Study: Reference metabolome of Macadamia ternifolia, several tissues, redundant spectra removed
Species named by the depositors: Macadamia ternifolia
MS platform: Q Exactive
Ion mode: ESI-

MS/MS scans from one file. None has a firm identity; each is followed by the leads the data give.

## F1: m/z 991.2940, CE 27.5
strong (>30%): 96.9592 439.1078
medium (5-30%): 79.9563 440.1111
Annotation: Best ion formula, uncertain: C34H59N2O29S-.

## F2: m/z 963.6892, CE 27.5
strong (>30%): 903.6672 [C48H87N8O8- (C2H4O2 lost)]
medium (5-30%): 904.6710 96.9591 83.0491 225.1608 [C12H21N2O2-] 451.3304 439.1080
weak (<5%): 81.0335
Annotation: Tentatively O=C1CCCCC(=O)NCCCCCCNC(=O)CCCCC(=O)NCCCCCCNC(=O)CCCCC(=O)NCCCCCCNC(=O)CCCCC(=O)NCCCCCCN1 (C48H88N8O8, [M+CH3COO]-).
Structure candidates for C48H88N8O8 [M+CH3COO]-, most likely first: O=C1CCCCC(=O)NCCCCCCNC(=O)CCCCC(=O)NCCCCCCNC(=O)CCCCC(=O)NCCCCCCNC(=O)CCCCC(=O)NCCCCCCN1 (67%); something else (33%)

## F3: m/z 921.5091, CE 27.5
strong (>30%): 861.4874 [C43H73O17- (C2H4O2 lost)] 225.1134 [C12H17O4-] 255.2334 [C16H31O2-] 207.1026 [C12H15O3-]
medium (5-30%): 243.1242 [C12H19O5-] 862.4923 99.0078 605.2468 [C27H41O15-] 71.0127 181.1232 [C11H17O2-] 397.1365 [C15H25O12-] 89.0235 97.0286 163.1122 [C11H15O-] 101.0233 623.2600 209.1183 [C12H17O3-] 113.0236 125.0235
weak (<5%): 85.0285 125.0964 87.0076
Annotation: Best ion formula, uncertain: C45H77O19-.

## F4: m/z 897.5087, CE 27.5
strong (>30%): 71.0127 255.2334 [C16H31O2-] 171.1023 [C9H15O3-] 397.1363 [C15H25O12-]
medium (5-30%): 89.0234 101.0235 207.1026 [C12H15O3-] 225.1133 [C12H17O4-] 199.0974 [C10H15O4-] 201.1130 [C10H17O4-] 897.5085 [precursor] 861.4879 [C43H73O17- (2 H2O lost)] 415.1475 [C15H27O13-] 113.0235 379.1253 [C15H23O11-] 125.0236 87.0079 256.2367
weak (<5%): 85.0283 235.0831 [C9H15O7-] 119.0341 161.0453 [C6H9O5-]
Annotation: Likely formula C43H78O19 ([M-H]-, ion C43H77O19-).

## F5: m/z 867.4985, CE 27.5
strong (>30%): 171.1023 [C9H15O3-] 255.2334 [C16H31O2-] 397.1360 [C15H25O12-]
medium (5-30%): 379.1255 [C15H23O11-] 71.0128 89.0234 101.0236 125.0238 [C6H5O3-] 113.0238 [C5H5O3-] 415.1467 [C15H27O13-] 653.3775 [C31H57O14-] 551.2372 [C24H39O14-] 235.0825 [C9H15O7-]
weak (<5%): 256.2364 119.0343 [C4H7O4-] 87.0078 635.3683 [C31H55O13-] 85.0285 161.0451 172.1056 179.0559 97.0284
Annotation: Best ion formula, uncertain: C42H75O18-.

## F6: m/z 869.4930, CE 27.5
strong (>30%): 307.1924 [C18H27O4-] 209.1183 [C12H17O3-] 325.2028 [C18H29O5-] 171.1024 [C9H15O3-]
medium (5-30%): 543.2830 [C27H43O11-] 96.9592 153.0916 [C9H13O2-] 289.1819 [C18H25O3-] 851.4838 [C45H71O15- (H2O lost)] 833.4705 [C45H69O14- (2 H2O lost)] 197.1182 [C11H17O3-] 185.1181 [C10H17O3-] 71.0127 253.0927 [C9H17O8-] 61.9873 125.0966 [C8H13O-] 101.0234 308.1945 869.4938 [precursor] 163.1128 [C11H15O-] 561.2934 [C27H45O12-] 83.0491
Annotation: Best ion formula, uncertain: C45H73O16-.

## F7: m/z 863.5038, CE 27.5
strong (>30%): 209.1183 [C12H17O3-] 255.2334 [C16H31O2-] 397.1360 [C15H25O12-]
medium (5-30%): 71.0127 227.1291 [C12H19O4-] 89.0234 101.0235 379.1252 [C15H23O11-] 415.1470 [C15H27O13-] 113.0236 125.0237 [C6H5O3-] 210.1216 235.0825 [C9H15O7-]
weak (<5%): 83.0492 179.0557 [C6H11O6-] 256.2370 87.0077 119.0343 161.0452 163.1127 85.0284
Annotation: Best ion formula, uncertain: C43H75O17-.

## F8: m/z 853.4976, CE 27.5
strong (>30%): 309.2080 [C18H29O4-] 291.1975 [C18H27O3-] 307.1924 [C18H27O4-] 209.1183 [C12H17O3-] 61.9872
medium (5-30%): 171.1023 [C9H15O3-] 325.2029 [C18H29O5-] 835.4901 543.2822 [C27H43O11-] 253.0938 [C9H17O8-] 289.1821 [C18H25O3-] 153.0916 [C9H13O2-] 96.9592 310.2122 197.1184 [C11H17O3-] 71.0127 101.0236 165.1282 [C11H17O-] 185.1185 [C10H17O3-] 163.1121 853.5059 [precursor] 292.2011
Annotation: Best ion formula, uncertain: C45H73O15-.

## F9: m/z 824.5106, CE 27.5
strong (>30%): 307.1924 [C18H27O4-] 289.1817 [C18H25O3-] 277.2180 [C18H29O2-] 209.1184 [C12H17O3-] 502.2954 [C25H45NO7P-]
medium (5-30%): 245.1917 [C17H25O-] 125.0965 191.1440 [C13H19O-] 163.1126 [C11H15O-] 185.1181 [C10H17O3-] 308.1956 290.1852 207.1029 [C12H15O3-] 83.0128 78.9580 97.0649 123.0445 [C7H7O2-] 278.2213 137.0965 225.1133 [C12H17O4-] 503.2996 59.0127
Annotation: Likely formula C44H76NO11P ([M-H]-, ion C44H75NO11P-). Class: Glycerophospholipids.
Structure candidates for C44H76NO11P [M-H]-, most likely first: CCC=CCC=CCC=CCCCCCCCC(=O)OCC(COP(=O)([O-])OCC[N+](C)(C)C)OC(=O)CC=CCC1C(O)CC(O)C1C=CC(O)CCCCC (10%); CCC=CCC=CCC=CCCCCCCCC(=O)OC(COC(=O)CC=CCC1C(O)CC(O)C1C=CC(O)CCCCC)COP(=O)([O-])OCC[N+](C)(C)C (4%); something else (86%)

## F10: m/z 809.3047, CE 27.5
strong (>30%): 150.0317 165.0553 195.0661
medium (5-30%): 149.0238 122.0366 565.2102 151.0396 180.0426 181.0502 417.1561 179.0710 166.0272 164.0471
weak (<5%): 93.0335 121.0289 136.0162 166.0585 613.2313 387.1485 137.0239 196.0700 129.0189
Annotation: By mass alone: 150.0317 C6H4N3O2-, 122.0366 C5H4N3O-. Formula: undetermined. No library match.

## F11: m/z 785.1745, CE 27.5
strong (>30%): 121.0288 [C7H5O2-] 209.0456 [C10H9O5-]
medium (5-30%): 401.0888 [C20H17O9-]
weak (<5%): 313.0731 [C17H13O6-] 122.0322 210.0488
Annotation: Tentatively O=C(O)c1ccc(C(=O)OCCOC(=O)c2ccc(C(=O)OCCOC(=O)c3ccc(C(=O)OCCOC(=O)c4ccc(C(=O)OCCO)cc4)cc3)cc2)cc1 (C40H34O17, [M-H]-).
Structure candidates for C40H34O17 [M-H]-, most likely first: O=C(O)c1ccc(C(=O)OCCOC(=O)c2ccc(C(=O)OCCOC(=O)c3ccc(C(=O)OCCOC(=O)c4ccc(C(=O)OCCO)cc4)cc3)cc2)cc1 (67%); something else (33%)

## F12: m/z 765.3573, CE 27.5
strong (>30%): 307.1924 [C18H27O4-] 289.1818 [C18H25O3-] 397.1359 [C15H25O12-] 415.1473 [C15H27O13-] 59.0127 209.1183 [C12H17O3-] 71.0127
medium (5-30%): 61.9872 101.0235 89.0234 245.1913 [C17H25O-] 113.0237 308.1950 125.0238 [C6H5O3-] 163.1123 [C11H15O-] 705.3331 [C33H53O16- (C2H4O2 lost)] 125.0963 191.1441 [C13H19O-] 119.0343 [C4H7O4-] 235.0826 [C9H15O7-] 185.1180 [C10H17O3-] 85.0285
Annotation: Best ion formula, uncertain: C35H57O18-.

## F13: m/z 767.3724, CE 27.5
strong (>30%): 309.2080 [C18H29O4-] 291.1975 [C18H27O3-] 397.1364 [C15H25O12-] 415.1473 [C15H27O13-]
medium (5-30%): 209.1185 [C12H17O3-] 59.0127 71.0127 101.0235 89.0233 61.9873 247.2080 [C17H27O-] 165.1282 [C11H17O-] 113.0236 310.2116 125.0237 [C6H5O3-] 235.0828 [C9H15O7-] 707.3527 [C33H55O16- (C2H4O2 lost)] 119.0343 [C4H7O4-] 85.0285 265.2183 [C17H29O2-] 398.1380 292.2003
Annotation: Best ion formula, uncertain: C35H59O18-.

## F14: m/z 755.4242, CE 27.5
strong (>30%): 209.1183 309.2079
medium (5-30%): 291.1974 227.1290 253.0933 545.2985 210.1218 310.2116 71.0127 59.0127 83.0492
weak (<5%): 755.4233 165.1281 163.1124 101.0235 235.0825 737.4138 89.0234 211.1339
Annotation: Formula candidates: C40H59N4O10- 0.27. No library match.

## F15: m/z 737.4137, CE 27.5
strong (>30%): 737.4135 [precursor] 277.2179 [C18H29O2-] 197.1182 [C11H17O3-]
medium (5-30%): 223.0976 [C12H15O4-] 179.1073 [C11H15O2-] 71.0127 59.0126 278.2216 169.1232 [C10H17O2-] 69.0334
weak (<5%): 101.0235 161.0967 [C11H13O-] 253.0936 [C9H17O8-] 171.1024 [C9H15O3-] 151.1122 89.0234 198.1214 111.0445 [C6H7O2-] 113.0237 125.0965 [C8H13O-] 241.1082 459.1892
Annotation: Likely formula C39H62O13 ([M-H]-, ion C39H61O13-).
